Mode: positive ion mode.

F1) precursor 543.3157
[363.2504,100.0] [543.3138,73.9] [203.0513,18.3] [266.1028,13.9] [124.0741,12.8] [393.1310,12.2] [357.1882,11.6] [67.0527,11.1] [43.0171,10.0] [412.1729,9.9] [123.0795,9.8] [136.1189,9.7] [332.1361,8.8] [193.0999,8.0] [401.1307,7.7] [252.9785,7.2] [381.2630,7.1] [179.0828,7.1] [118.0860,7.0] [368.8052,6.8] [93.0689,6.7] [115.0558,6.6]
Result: Precursor loses C6H12O6 to 363.2504. By mass alone: 118.0860 C5H12NO2+, 43.0171 C2H3O+. No confident formula. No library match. It comes off at 90 s.

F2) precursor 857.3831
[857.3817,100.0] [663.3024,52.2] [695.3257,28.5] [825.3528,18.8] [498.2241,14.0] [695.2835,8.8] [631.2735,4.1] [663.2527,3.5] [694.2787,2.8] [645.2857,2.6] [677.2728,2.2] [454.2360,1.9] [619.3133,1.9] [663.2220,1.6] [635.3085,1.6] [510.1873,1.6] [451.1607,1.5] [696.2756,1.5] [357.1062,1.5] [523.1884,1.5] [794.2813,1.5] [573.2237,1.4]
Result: Precursor loses CH4O to 825.3528, C6H10O5 to 695.3257. No confident formula. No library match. It comes off at 91 s.

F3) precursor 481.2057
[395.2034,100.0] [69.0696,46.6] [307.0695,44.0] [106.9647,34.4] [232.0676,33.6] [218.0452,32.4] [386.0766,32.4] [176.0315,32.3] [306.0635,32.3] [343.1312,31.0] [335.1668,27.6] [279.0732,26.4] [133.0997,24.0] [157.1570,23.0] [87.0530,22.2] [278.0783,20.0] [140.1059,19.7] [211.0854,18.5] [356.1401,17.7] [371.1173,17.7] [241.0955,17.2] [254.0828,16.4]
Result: Precursor loses C3H2O3 to 395.2034. By mass alone: 69.0696 C5H9+. No confident formula. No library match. It comes off at 92 s.

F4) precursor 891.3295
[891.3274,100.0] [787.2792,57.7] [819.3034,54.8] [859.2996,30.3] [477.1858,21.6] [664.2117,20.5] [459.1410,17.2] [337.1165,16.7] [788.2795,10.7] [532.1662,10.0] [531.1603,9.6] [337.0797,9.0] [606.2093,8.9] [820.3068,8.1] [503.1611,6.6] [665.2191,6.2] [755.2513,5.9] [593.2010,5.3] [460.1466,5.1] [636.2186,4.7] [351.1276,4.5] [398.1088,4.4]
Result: Ion C42H52N4NaO16+, likely [M+Na]+ of C42H52N4O16; structure open. Another ion of the same compound would help confirm this. It comes off at 93 s.
Peak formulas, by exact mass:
- 859.2996 C41H48N4NaO15+ (CH4O lost)
- 891.3274 C42H52N4NaO16+ precursor

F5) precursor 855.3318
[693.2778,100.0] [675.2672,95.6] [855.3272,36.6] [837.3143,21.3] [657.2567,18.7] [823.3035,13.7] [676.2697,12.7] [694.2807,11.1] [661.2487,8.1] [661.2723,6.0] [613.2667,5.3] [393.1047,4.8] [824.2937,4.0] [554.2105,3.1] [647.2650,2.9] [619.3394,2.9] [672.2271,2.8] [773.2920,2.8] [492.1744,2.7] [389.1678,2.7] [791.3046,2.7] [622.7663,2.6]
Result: Ion C41H51N4O16+, likely [M+H]+ of C41H50N4O16; structure open. Class: Tetrapyrroles and derivatives. This scan alone may not settle the call. It comes off at 95 s.
Peak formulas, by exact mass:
- 823.3035 C40H47N4O15+ (CH4O lost)
- 837.3143 C41H49N4O15+ (H2O lost)
- 855.3272 C41H51N4O16+ precursor

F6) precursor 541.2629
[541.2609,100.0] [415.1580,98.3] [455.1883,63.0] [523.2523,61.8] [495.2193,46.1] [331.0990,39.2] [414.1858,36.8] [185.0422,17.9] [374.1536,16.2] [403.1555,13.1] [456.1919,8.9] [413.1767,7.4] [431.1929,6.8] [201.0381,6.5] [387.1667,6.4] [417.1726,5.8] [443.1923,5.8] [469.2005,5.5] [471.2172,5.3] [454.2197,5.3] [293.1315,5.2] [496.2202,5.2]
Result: Precursor loses H2O to 523.2523, C2H6O to 495.2193. Formula candidates: C25H42NaO11+ (100% of fragment height); C26H38N4NaO7+ (94% of fragment height). If right, neutral C25H42O11, [M+Na]+. If C25H42NaO11+: fragments: 523.2523 C25H40NaO10+, 495.2193 C23H36NaO10+, 471.2172 C21H36NaO10+, 469.2005 C21H34NaO10+, 443.1923 C21H31O10+, 431.1929 C20H31O10+, 403.1555 C16H28NaO10+, 387.1667 C18H27O9+, 293.1315 C23H17+, 201.0381 C8H9O6+, 185.0422 C6H10NaO5+. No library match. It comes off at 102 s.

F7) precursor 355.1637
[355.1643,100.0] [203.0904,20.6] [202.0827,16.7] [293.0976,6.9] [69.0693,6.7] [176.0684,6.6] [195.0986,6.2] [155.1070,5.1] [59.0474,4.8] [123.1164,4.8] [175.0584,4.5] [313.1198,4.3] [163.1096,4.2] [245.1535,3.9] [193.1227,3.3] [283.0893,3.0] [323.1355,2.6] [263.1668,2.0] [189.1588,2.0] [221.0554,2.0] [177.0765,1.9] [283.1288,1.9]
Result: Precursor loses CH4O to 323.1355. By mass alone: 155.1070 C9H15O2+, 123.1164 C9H15+, 69.0693 C5H9+. No confident formula. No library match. It comes off at 109 s.

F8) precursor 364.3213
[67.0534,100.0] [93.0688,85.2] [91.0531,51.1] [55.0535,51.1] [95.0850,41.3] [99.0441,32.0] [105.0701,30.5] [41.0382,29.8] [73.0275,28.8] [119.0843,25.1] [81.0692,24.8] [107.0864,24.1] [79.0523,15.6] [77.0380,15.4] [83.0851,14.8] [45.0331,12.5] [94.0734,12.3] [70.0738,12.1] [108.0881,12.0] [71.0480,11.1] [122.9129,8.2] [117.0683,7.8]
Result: Ion C23H42NO2+, likely [M]+ of C23H42NO2; structure open. It comes off at 112 s.
Peak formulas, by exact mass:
- 41.0382 C3H5+
- 45.0331 C2H5O+
- 55.0535 C4H7+
- 67.0534 C5H7+
- 71.0480 C4H7O+
- 73.0275 C3H5O2+
- 77.0380 C6H5+
- 81.0692 C6H9+
- 83.0851 C6H11+
- 91.0531 C7H7+
- 93.0688 C7H9+
- 95.0850 C7H11+
- 99.0441 C5H7O2+
- 105.0701 C8H9+
- 107.0864 C8H11+
- 117.0683 C9H9+
- 119.0843 C9H11+

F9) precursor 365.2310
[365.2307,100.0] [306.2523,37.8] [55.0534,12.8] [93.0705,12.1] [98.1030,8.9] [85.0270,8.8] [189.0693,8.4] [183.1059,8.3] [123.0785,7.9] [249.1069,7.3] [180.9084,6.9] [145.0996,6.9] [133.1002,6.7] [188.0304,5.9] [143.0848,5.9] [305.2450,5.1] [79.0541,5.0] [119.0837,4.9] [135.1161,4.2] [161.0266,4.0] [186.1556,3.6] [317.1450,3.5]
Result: Ion formula probably C21H33O5+. It comes off at 112 s.

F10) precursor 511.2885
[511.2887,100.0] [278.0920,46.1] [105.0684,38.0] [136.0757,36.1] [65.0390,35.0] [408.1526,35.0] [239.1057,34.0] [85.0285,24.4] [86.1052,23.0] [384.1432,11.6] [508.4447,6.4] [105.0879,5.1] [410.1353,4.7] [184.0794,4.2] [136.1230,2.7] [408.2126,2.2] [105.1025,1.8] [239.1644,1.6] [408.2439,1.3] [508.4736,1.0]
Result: By mass alone: 85.0285 C4H5O2+, 65.0390 C5H5+. No confident formula. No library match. It comes off at 130 s.

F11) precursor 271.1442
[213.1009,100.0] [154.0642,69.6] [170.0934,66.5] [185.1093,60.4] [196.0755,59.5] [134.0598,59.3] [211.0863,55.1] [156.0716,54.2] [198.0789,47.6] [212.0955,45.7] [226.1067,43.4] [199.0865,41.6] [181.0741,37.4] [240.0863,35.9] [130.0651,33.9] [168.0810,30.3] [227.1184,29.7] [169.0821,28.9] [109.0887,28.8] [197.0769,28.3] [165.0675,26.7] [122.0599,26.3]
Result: Ion formula probably C16H19N2O2+. This scan alone may not settle the call. It comes off at 137 s.
Peak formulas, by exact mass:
- 122.0599 C7H8NO+
- 130.0651 C9H8N+
- 134.0598 C8H8NO+
- 154.0642 C11H8N+
- 168.0810 C12H10N+
- 196.0755 C13H10NO+ (C3H9NO lost)
- 198.0789 C12H10N2O+•
- 199.0865 C12H11N2O+ (C4H8O lost)
- 211.0863 C13H11N2O+ (C3H8O lost)
- 213.1009 C13H13N2O+ (C3H6O lost)
- 227.1184 C14H15N2O+ (C2H4O lost)

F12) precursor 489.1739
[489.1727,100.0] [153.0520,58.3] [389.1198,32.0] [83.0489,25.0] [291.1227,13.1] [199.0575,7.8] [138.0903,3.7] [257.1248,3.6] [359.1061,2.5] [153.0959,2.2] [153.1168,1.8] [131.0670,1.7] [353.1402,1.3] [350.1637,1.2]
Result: [M+Na]+ of C23H30O10; a weak lead is CC=C(C)C(=O)OC(c1cc(OC)c2c(c1)OCO2)C(C)OC(=O)C(C)(O)C(C)OC(C)=O or something close to it. It comes off at 148 s.
Peak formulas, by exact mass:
- 83.0489 C5H7O+
- 153.0520 C6H10NaO3+
- 199.0575 C7H12NaO5+
- 291.1227 C16H19O5+
- 489.1727 C23H30NaO10+ precursor
Chance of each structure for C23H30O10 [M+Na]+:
- CC=C(C)C(=O)OC(c1cc(OC)c2c(c1)OCO2)C(C)OC(=O)C(C)(O)C(C)OC(C)=O: 42%
- not listed: 58%

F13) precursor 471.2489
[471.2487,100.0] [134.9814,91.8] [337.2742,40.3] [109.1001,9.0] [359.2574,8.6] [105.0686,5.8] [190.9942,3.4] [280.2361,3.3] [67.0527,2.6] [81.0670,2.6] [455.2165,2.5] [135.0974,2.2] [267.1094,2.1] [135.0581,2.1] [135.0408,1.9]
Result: [M+Na]+ of C22H41O7P; a weak lead is CCCCCC=CCC=CCCCCCCCC(=O)OCC(O)COP(=O)(O)OC or something close to it. Class: Glycerophospholipids. It comes off at 149 s.
Peak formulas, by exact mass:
- 105.0686 C8H9+
- 109.1001 C8H13+
- 134.9814 CH5NaO4P+
- 337.2742 C21H37O3+
- 471.2487 C22H41NaO7P+ precursor
Chance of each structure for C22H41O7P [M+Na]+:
- CCCCCC=CCC=CCCCCCCCC(=O)OCC(O)COP(=O)(O)OC: 24%
- CCCCCC=CCC=CCCCCCCCC(=O)OC(CO)COP(=O)(O)OC (in silico): 6%
- not listed: 70%

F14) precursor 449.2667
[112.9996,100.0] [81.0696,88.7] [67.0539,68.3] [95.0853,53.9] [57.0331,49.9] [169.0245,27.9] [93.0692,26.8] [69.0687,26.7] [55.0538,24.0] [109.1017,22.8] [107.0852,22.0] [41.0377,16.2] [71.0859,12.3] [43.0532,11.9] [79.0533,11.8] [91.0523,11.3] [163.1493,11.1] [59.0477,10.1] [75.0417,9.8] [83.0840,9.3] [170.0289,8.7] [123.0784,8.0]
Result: [M+H]+ of C22H41O7P; a weak lead is CCCCCC=CCC=CCCCCCCCC(=O)OCC(O)COP(=O)(O)OC or something close to it. It comes off at 150 s.
Peak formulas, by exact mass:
- 41.0377 C3H5+
- 43.0532 C3H7+
- 55.0538 C4H7+
- 57.0331 C3H5O+
- 67.0539 C5H7+
- 69.0687 C5H9+
- 71.0859 C5H11+
- 79.0533 C6H7+
- 81.0696 C6H9+
- 93.0692 C7H9+
- 95.0853 C7H11+
- 107.0852 C8H11+
- 109.1017 C8H13+
- 112.9996 CH6O4P+
- 169.0245 C4H10O5P+
Chance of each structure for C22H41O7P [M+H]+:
- CCCCCC=CCC=CCCCCCCCC(=O)OCC(O)COP(=O)(O)OC: 45%
- not listed: 55%

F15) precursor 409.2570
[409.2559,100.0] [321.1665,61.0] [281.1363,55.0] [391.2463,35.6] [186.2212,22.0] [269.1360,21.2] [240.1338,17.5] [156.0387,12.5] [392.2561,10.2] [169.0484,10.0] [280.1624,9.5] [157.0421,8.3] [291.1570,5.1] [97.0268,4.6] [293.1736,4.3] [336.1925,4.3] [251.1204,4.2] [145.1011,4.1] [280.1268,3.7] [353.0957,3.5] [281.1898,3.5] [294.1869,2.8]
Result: Ion formula probably C21H38NaO6+. It comes off at 154 s.
Peak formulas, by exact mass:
- 97.0268 C3H6NaO2+
- 145.1011 C11H13+
- 169.0484 C8H9O4+
- 281.1363 C13H22NaO5+
- 281.1898 C20H25O+
- 291.1570 C15H24NaO4+
- 293.1736 C15H26NaO4+
- 321.1665 C16H26NaO5+ (C5H12O lost)
- 391.2463 C21H36NaO5+ (H2O lost)
- 409.2559 C21H38NaO6+ precursor

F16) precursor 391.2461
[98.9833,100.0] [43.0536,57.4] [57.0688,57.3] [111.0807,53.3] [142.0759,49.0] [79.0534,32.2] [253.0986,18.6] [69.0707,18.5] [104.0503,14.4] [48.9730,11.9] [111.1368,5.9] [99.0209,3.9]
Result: By mass alone: 111.0807 C7H11O+, 104.0503 C7H6N+, 69.0707 C5H9+, 57.0688 C4H9+, 43.0536 C3H7+. Formula candidates: C21H36NaO5+ (76% of fragment height). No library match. It comes off at 154 s.

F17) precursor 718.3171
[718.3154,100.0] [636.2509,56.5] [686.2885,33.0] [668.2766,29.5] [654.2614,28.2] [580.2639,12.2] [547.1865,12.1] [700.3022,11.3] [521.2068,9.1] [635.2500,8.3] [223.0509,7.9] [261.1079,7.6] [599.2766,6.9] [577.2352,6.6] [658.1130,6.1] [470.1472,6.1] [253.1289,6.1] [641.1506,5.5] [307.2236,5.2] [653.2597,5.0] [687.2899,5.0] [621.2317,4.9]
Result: Precursor loses H2O to 700.3022, CH4O to 686.2885. No confident formula. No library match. It comes off at 169 s.

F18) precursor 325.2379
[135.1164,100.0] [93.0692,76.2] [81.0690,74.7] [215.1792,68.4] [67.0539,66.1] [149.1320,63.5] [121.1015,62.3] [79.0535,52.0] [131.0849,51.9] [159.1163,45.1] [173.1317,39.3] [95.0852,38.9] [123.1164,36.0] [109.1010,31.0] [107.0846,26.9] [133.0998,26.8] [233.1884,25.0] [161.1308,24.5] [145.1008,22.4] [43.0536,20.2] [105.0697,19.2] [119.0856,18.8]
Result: Likely the lipid MG 16:3 (C19H32O4, [M+H]+). It comes off at 172 s.
Peak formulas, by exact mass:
- 43.0536 C3H7+
- 67.0539 C5H7+
- 79.0535 C6H7+
- 81.0690 C6H9+
- 93.0692 C7H9+
- 95.0852 C7H11+
- 105.0697 C8H9+
- 107.0846 C8H11+
- 109.1010 C8H13+
- 119.0856 C9H11+
- 121.1015 C9H13+
- 123.1164 C9H15+
- 131.0849 C10H11+
- 133.0998 C10H13+
- 135.1164 C10H15+
- 145.1008 C11H13+
- 149.1320 C11H17+
- 159.1163 C12H15+
- 173.1317 C13H17+
- 215.1792 C16H23+
- 233.1884 C16H25O+ (C3H8O3 lost)

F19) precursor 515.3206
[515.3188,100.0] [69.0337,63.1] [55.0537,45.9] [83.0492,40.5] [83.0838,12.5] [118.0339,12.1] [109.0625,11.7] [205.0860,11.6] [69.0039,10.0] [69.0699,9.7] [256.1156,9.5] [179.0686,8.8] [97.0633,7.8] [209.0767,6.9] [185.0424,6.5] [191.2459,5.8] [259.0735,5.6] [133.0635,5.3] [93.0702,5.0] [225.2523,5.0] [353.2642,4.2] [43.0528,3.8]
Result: By mass alone: 93.0702 C7H9+, 69.0699 C5H9+, 55.0537 C4H7+. No confident formula. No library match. It comes off at 177 s.

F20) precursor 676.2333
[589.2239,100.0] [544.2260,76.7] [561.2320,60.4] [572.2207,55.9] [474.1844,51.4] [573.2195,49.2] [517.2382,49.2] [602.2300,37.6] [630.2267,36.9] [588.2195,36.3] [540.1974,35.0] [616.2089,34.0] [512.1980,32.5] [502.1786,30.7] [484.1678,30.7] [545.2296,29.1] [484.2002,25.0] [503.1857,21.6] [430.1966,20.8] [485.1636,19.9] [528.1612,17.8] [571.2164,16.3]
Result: Precursor loses CH2O2 to 630.2267, C2H4O2 to 616.2089, C2H2O3 to 602.2300. Formula candidates: C31H38N3O14+ (96% of fragment height); C35H38N3O9S+ (100% of fragment height). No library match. It comes off at 181 s.

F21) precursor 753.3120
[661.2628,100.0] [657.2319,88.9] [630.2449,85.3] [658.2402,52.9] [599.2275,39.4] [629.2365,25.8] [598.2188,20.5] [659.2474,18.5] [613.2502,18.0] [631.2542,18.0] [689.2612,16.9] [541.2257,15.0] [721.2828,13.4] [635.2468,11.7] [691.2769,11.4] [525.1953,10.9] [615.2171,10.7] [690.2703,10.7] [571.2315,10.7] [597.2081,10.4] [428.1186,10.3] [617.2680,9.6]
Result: Ion formula probably C41H45N4O10+. It comes off at 223 s.
Peak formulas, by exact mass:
- 525.1953 C26H29N4O8+
- 597.2081 C35H33O9+
- 599.2275 C35H35O9+
- 615.2171 C35H35O10+
- 629.2365 C36H37O10+
- 635.2468 C36H35N4O7+
- 657.2319 C38H33N4O7+ (C3H12O3 lost)
- 659.2474 C38H35N4O7+ (C3H10O3 lost)
- 661.2628 C38H37N4O7+ (C3H8O3 lost)
- 689.2612 C39H37N4O8+ (C2H8O2 lost)
- 691.2769 C39H39N4O8+ (C2H6O2 lost)
- 721.2828 C40H41N4O9+ (CH4O lost)

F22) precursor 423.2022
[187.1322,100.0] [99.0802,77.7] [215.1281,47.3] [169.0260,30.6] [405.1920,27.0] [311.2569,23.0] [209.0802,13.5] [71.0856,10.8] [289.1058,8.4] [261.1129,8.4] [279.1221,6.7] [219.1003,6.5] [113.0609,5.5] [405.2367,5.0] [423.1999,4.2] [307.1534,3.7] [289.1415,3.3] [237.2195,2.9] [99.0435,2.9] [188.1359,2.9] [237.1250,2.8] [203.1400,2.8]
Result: Ion formula probably C22H31O8+. This scan alone may not settle the call. It comes off at 224 s.
Peak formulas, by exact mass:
- 71.0856 C5H11+
- 99.0802 C6H11O+
- 187.1322 C10H19O3+
- 209.0802 C11H13O4+
- 215.1281 C11H19O4+
- 219.1003 C13H15O3+
- 261.1129 C15H17O4+
- 279.1221 C15H19O5+
- 289.1058 C16H17O5+
- 405.1920 C22H29O7+ (H2O lost)
- 423.1999 C22H31O8+ precursor

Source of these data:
Sample origin: Thapsia garganica
Preparation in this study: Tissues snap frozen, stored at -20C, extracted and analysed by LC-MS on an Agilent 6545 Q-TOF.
Dataset: Thapsia Chemical Defense
